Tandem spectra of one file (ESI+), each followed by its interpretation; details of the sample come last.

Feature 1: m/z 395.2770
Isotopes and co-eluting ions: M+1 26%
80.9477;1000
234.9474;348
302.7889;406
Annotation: Tentative composition C21H40NaO5+. Another ion of the same compound would help confirm this. It comes off at 16.5 min. CE 32.

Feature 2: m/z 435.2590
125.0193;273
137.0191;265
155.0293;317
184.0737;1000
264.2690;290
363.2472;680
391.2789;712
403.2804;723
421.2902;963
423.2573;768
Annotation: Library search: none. No formula scored well. The spectrum may be mixed. It comes off at 16.6 min. CE 32.

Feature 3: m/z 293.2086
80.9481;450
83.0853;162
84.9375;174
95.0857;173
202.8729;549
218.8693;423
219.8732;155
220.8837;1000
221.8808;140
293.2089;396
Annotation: Likely inorganic or metal-containing ion. The spectrum may be mixed. It comes off at 16.7 min. CE 32.

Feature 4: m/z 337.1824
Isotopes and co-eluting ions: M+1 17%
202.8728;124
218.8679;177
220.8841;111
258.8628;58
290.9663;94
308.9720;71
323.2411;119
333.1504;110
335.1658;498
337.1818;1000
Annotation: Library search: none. No formula scored well. It comes off at 16.7 min. CE 32.

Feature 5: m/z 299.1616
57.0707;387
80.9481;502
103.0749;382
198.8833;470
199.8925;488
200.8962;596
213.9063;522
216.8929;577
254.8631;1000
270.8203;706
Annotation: Tentative composition C17H24NaO3+. Another ion of the same compound would help confirm this. Some main peaks are unassigned, so the spectrum may be mixed. The spectrum may be mixed. It comes off at 16.8 min. CE 32.

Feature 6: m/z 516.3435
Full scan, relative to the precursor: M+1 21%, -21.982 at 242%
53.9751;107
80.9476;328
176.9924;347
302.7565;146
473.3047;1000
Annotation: Ion formula C25H52NNaO6P+; adduct and structure open. Another ion of the same compound would help confirm this. It comes off at 16.9 min. CE 32.

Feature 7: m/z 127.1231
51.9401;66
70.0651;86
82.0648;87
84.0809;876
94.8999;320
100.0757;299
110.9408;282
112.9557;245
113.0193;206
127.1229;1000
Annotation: Ion formula C7H15N2+; adduct and structure open. Another ion of the same compound would help confirm this. The spectrum may be mixed. It comes off at 17.0 min. CE 32.

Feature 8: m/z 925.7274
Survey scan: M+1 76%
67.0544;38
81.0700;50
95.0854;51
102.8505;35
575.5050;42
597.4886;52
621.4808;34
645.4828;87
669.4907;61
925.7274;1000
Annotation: Tentative composition C59H98NaO6+. Class: Glycerolipids. It comes off at 17.0 min. CE 32.
Peak assignments: 67.0544: C5H7+ | 81.0700: C6H9+ | 95.0854: C7H11+ | 575.5050: C37H67O4+ | 597.4886: C39H65O4+ | 925.7274: C59H98NaO6+ precursor

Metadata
Organism or sample type: Homo sapiens
Mass spectrometer: Thermo Q Exactive HF-X Orbitrap
Preparation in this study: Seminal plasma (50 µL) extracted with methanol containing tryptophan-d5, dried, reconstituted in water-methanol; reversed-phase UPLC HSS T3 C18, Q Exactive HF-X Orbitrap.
Birth outcome: Live birth
Clinical group: low semen quality
Material: seminal plasma
Run details: seminal quality: LSQ
Data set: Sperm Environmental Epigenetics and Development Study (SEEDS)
